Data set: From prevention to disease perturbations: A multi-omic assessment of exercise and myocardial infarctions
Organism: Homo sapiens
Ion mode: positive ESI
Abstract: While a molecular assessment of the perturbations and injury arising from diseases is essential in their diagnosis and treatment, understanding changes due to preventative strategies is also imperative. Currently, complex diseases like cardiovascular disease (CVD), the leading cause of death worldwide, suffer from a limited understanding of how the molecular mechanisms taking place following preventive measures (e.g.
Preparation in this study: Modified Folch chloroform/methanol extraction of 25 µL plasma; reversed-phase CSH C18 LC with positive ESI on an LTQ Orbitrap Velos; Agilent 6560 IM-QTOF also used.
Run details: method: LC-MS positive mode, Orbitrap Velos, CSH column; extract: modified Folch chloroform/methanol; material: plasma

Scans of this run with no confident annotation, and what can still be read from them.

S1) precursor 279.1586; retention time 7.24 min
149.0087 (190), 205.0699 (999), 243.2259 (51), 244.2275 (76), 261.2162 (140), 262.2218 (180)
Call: Ion formula C16H23O4+; adduct and structure open. This scan alone may not settle the call. Much of the strong signal is not assigned to this ion.

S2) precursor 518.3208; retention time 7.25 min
104.1067 (81, C5H14NO+), 146.9817 (922, C2H5NaO4P+), 313.2736 (663, C19H37O3+), 335.2552 (29), 459.2481 (999, C21H41NaO7P+), 518.3215 (191, precursor)
Call: Tentatively the lipid LPC 16:0 (C24H50NO7P, [M+Na]+).

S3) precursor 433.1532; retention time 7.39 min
98.9838 (25), 117.0098 (211), 147.0205 (143, C5H8O3P+), 147.1167 (73, C11H15+), 165.0309 (27), 175.0152 (24), 189.1637 (16), 215.1427 (18), 223.0519 (25), 241.0621 (26), 244.9971 (243, C5H11O7P2+), 279.1146 (19), 321.0283 (472, C11H15O7P2+), 347.0803 (55, C14H21O6P2+), 377.0908 (730, C15H23O7P2+), 433.1534 (999, precursor)
Call: Ion formula probably C19H31O7P2+.
Candidates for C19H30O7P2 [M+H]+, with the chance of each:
- CC(C)(C)c1ccc(OP2(=O)OCC3(COP(=O)(O)C3)CO2)c(C(C)(C)C)c1 (in silico) 16%
- not listed 84%

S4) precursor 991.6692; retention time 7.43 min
478.4090 (171, C26H56NO6+), 479.4130 (31), 496.4164 (999), 497.2256 (172), 510.3915 (67), 599.4858 (277, C35H67O7+), 600.4238 (62, C29H63NO9P+)
Call: Ion formula C48H101N2O14P2+; adduct and structure open. This scan alone may not settle the call.

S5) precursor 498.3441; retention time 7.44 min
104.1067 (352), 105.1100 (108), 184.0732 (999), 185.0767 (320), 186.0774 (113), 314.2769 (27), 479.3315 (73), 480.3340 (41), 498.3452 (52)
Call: Ion formula probably C24H51NO7P+. What was isolated is the M+2 isotope of that ion.

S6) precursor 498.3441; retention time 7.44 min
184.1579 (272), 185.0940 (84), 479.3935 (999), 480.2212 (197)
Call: Ion formula probably C24H51NO7P+. What was isolated is the M+2 isotope of that ion.

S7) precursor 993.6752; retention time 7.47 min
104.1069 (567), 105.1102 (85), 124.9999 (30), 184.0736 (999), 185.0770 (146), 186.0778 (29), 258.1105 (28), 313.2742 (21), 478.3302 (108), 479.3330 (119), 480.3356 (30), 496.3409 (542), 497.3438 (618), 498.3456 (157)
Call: Ion formula probably C48H101N2O14P2+. What was isolated is the M+2 isotope of that ion.

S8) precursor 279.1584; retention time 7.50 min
95.0852 (73, C7H11+), 96.0894 (23), 107.0845 (24), 109.1013 (52, C8H13+), 110.1045 (25), 121.1008 (40), 123.1167 (85, C9H15+), 124.1198 (37), 126.0933 (22), 128.1075 (23), 135.1164 (24), 137.1324 (40), 147.1155 (20), 149.0232 (999, C8H5O3+), 149.1331 (67, C11H17+), 151.1485 (21), 161.1324 (23), 163.1489 (42, C12H19+), 164.1509 (22), 168.1386 (22), 220.2146 (21), 243.2104 (101), 244.2139 (164), 261.2209 (243), 262.2244 (422)
Call: [M+H]+ of C16H22O4; a weak lead is Dibutyl phthalate, CCCCOC(=O)c1ccccc1C(=O)OCCCC or something close to it. This scan alone may not settle the call.
Candidates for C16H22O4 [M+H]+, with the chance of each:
- Dibutyl phthalate, CCCCOC(=O)c1ccccc1C(=O)OCCCC 52%
- not listed 48%

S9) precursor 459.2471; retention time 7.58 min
146.9817 (240, C2H5NaO4P+), 176.9921 (7), 313.2737 (196, C19H37O3+), 335.2570 (5), 415.2216 (32, C19H37NaO6P+), 459.2480 (999, precursor)
Call: [M+Na]+ of C21H41O7P; a weak lead is C=COP(=O)(O)OCC(O)COC(=O)CCCCCCCCCCCCCCC or something close to it.
Candidates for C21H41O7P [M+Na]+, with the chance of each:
- C=COP(=O)(O)OCC(O)COC(=O)CCCCCCCCCCCCCCC 25%
- CCCCCCCCCCCCCCCC(=O)OCC(O)COP1(=O)OCCO1 (in silico) 10%
- not listed 65%

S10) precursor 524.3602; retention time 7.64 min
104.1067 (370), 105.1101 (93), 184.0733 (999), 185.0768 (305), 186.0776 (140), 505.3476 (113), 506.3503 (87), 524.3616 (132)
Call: Ion formula probably C26H53NO7P+. What was isolated is the M+2 isotope of that ion.

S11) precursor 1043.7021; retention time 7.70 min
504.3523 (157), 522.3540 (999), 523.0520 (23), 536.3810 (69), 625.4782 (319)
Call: Ion formula probably C52H105N2O14P2+. This scan alone may not settle the call. Much of the strong signal is not assigned to this ion.

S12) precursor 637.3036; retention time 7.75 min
337.0240 (76, C11H15O8P2+), 393.0867 (181, C15H23O8P2+), 469.1184 (48, C21H27O8P2+), 525.1807 (401, C25H35O8P2+), 526.1843 (59), 581.2429 (999, C29H43O8P2+), 582.2464 (181), 637.3062 (130, precursor)
Call: Ion formula probably C33H51O8P2+.
Candidates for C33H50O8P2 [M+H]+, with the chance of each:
- CC(C)(C)c1ccc(OP2(=O)OCC3(CO2)COP(=O)(Oc2ccc(C(C)(C)C)cc2C(C)(C)C)OC3)c(C(C)(C)C)c1 47%
- not listed 53%

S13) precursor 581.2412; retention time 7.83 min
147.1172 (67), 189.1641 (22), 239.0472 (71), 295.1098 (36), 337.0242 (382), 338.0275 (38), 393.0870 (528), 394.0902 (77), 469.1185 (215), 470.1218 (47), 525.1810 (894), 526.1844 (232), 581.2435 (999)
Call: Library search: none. No confident formula. Precursor loses C4H8 to 525.1810. Fragments with one fitting formula: 147.1172 C11H15+.

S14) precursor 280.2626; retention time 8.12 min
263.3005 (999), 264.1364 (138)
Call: Ion formula C18H34NO+; adduct and structure open. This scan alone may not settle the call. Much of the strong signal is not assigned to this ion.

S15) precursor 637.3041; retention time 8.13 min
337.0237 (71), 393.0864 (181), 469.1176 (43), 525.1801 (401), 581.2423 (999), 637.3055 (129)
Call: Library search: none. Tentative formulas, best first: C27H50NaO15+ (100% of fragment height). Precursor loses C4H8 to 581.2423.
